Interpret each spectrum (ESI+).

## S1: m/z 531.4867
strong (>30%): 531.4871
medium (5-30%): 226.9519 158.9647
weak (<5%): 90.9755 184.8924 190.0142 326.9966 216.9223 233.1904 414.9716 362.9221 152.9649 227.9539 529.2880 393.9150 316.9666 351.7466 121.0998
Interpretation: Composition C32H64N2NaO2+; not identified further. Another ion of the same compound would help confirm this. Eluted at 9.6 min.

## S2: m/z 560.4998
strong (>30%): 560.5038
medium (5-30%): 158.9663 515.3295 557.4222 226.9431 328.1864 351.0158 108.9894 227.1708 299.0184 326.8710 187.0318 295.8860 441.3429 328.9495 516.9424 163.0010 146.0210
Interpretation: Tentative composition C36H66NO3+. This scan alone may not settle the call. Eluted at 9.7 min.

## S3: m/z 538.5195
strong (>30%): 264.2699 [C18H34N+] 520.5096 [C34H66NO2+ (loss of H2O)] 521.5142
medium (5-30%): 265.2738 282.2807 [C18H36NO+] 502.4959 [C34H64NO+ (loss of 2 H2O)] 252.2697 [C17H34N+] 522.5053
weak (<5%): 236.2386 [C16H30N+] 283.2838 503.5219 266.2750 147.0151 299.3094 190.0202 253.2771 226.9523 522.5457
Interpretation: Tentatively the lipid Cer 34:1;O2 (C34H67NO3, [M+H]+). Confidence 0.59. Eluted at 9.8 min.

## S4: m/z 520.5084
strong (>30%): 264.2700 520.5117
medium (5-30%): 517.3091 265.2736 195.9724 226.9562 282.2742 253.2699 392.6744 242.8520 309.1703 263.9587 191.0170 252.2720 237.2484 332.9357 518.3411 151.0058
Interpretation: Probably Cer 34:1;O2, C34H67NO3, as [M+H-H2O]+. Eluted at 9.8 min.

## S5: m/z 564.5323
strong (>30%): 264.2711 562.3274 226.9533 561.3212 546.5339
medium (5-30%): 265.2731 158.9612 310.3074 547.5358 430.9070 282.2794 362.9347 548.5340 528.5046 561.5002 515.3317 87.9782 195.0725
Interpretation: Probably Cer 36:2;O2, C36H69NO3, as [M+H]+. Much of the strong signal is not assigned to this ion. Eluted at 9.8 min.

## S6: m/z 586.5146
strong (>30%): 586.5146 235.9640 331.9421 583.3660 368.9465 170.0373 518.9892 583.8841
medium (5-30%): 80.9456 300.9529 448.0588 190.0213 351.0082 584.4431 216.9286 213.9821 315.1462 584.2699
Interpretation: Composition C36H69NNaO3+; not identified further. Another ion of the same compound would help confirm this. Much of the strong signal is not assigned to this ion. Eluted at 9.8 min.

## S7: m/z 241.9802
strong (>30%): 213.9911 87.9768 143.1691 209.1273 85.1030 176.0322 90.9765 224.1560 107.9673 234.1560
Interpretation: Tentative composition C10H6Cl2NO2+. This scan alone may not settle the call. Eluted at 9.8 min.

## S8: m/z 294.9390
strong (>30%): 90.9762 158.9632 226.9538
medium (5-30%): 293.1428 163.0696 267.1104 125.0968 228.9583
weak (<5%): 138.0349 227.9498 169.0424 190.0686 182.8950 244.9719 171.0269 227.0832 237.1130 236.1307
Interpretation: Reads as salt cluster ion (C4O4F6Na3+). Confidence 0.97. Eluted at 9.8 min.

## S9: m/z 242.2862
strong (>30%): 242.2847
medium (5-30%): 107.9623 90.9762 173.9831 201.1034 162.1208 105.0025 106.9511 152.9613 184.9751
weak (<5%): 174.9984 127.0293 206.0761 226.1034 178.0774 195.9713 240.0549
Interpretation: Composition C16H36N+; not identified further. This scan alone may not settle the call. Eluted at 9.9 min.

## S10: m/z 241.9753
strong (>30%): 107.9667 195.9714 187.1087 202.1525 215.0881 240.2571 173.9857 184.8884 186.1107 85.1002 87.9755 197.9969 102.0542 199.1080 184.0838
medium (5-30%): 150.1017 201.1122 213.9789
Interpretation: Tentative composition C10H6Cl2NO2+. This scan alone may not settle the call. Eluted at 9.9 min.

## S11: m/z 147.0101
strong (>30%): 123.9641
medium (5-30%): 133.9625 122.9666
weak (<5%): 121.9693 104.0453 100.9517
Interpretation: Reads as inorganic or metal-containing ion. Confidence 0.80. Eluted at 9.9 min.

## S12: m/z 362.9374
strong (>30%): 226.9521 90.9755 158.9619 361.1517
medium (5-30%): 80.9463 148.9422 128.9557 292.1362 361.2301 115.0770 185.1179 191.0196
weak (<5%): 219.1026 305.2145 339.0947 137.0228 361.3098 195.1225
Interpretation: Reads as inorganic or metal-containing ion. Confidence 0.80. Eluted at 9.9 min.

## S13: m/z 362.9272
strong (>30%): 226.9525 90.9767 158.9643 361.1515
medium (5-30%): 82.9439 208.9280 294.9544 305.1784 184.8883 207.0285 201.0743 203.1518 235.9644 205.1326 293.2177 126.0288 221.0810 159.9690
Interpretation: Reads as inorganic or metal-containing ion. Confidence 0.80. Eluted at 10.0 min.

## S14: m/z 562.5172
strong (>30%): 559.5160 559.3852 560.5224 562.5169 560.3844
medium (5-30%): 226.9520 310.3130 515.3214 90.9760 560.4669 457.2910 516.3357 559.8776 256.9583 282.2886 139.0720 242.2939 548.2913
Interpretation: Tentative composition C36H68NO3+. This scan alone may not settle the call. Much of the strong signal is not assigned to this ion. Eluted at 10.0 min.

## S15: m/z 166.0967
strong (>30%): 166.0984 [precursor] 124.0874 [C6H10N3+ (loss of C2H2O)]
medium (5-30%): 125.0727 [C6H9N2O+ (loss of C2H3N)] 148.0900
weak (<5%): 123.0858 151.0105 81.0448 107.0761 137.1043 151.0829
Interpretation: C8H12N3O+; most likely C8H11N3O as [M+H]+. No structure assigned. Confidence 0.88. Eluted at 10.1 min.
Ranked candidates for C8H11N3O [M+H]+: CC(=O)Nc1ccc(C)c(N)n1 (in silico) (0.08); CC(=O)Nc1cc(C)cc(N)n1 (in silico) (0.04); CC(=O)Nc1nc(N)ccc1C (in silico) (0.03); other (0.85)

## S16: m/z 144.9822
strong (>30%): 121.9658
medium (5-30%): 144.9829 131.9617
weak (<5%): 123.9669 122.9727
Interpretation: Tentative composition C5H2N2NaS+. This scan alone may not settle the call. Much of the strong signal is not assigned to this ion. Eluted at 10.1 min.

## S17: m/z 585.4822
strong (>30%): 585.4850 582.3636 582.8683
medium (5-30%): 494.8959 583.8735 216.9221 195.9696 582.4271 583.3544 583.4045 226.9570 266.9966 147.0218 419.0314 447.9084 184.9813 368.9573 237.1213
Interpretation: Tentative composition C36H66NaO4+. This scan alone may not settle the call. Much of the strong signal is not assigned to this ion. Eluted at 10.1 min.

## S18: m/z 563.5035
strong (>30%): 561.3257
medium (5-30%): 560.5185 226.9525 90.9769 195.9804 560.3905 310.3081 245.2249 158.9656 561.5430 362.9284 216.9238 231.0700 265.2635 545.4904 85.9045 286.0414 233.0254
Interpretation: Tentative composition C36H67O4+. This scan alone may not settle the call. Much of the strong signal is not assigned to this ion. Eluted at 10.1 min.

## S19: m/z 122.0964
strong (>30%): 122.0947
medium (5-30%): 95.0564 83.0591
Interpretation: Tentative composition C8H12N+. This scan alone may not settle the call. Eluted at 10.1 min.

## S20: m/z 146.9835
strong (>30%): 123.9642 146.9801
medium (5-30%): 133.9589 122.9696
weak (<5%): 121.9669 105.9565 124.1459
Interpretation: Reads as inorganic or metal-containing ion. Confidence 0.80. Eluted at 10.1 min.

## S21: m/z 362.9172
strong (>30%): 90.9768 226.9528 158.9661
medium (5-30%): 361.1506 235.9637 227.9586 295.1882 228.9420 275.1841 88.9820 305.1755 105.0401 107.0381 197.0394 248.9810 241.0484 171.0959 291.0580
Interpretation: Reads as inorganic or metal-containing ion. Confidence 0.80. Eluted at 10.2 min.

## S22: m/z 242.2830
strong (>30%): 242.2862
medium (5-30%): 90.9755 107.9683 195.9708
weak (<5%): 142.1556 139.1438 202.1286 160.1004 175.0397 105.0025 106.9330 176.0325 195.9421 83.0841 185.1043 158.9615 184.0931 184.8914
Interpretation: Tentative composition C16H36N+. This scan alone may not settle the call. Eluted at 10.3 min.

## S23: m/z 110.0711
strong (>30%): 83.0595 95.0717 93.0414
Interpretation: C5H8N3+; most likely C5H7N3 as [M+H]+. No structure assigned. Eluted at 10.3 min.

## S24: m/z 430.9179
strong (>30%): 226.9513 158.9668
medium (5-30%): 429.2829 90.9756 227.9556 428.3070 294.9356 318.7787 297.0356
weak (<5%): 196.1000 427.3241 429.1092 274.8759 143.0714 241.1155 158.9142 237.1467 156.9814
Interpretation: Reads as inorganic or metal-containing ion. Confidence 0.80. Eluted at 10.3 min.

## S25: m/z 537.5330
strong (>30%): 282.2814 [C18H36NO+] 537.5341 [precursor]
medium (5-30%): 281.2981 [C18H37N2+] 283.2685 105.0004 205.1327 284.2871 422.8195 299.3094 [C18H39N2O+] 190.0190 301.0191 535.3135 152.0056 410.2143 452.2526 276.0295 403.2259 414.9714
Interpretation: Tentatively N-[2-(hexadecanoylamino)ethyl]hexadecanamide, CCCCCCCCCCCCCCCC(=O)NCCNC(=O)CCCCCCCCCCCCCCC or a related isomer (C34H68N2O2, [M+H]+). This scan alone may not settle the call. Confidence 0.52. Eluted at 10.3 min.
Ranked candidates for C34H68N2O2 [M+H]+: N-[2-(hexadecanoylamino)ethyl]hexadecanamide, CCCCCCCCCCCCCCCC(=O)NCCNC(=O)CCCCCCCCCCCCCCC (0.52); other (0.48)

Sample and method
Source: Homo sapiens
MS platform: impact
Method: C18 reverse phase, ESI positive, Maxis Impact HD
Material: feces
Clinical group: healthy
Extract: ethanol-water (9:1)
Time: day 12
Study: Malawi Legume Study
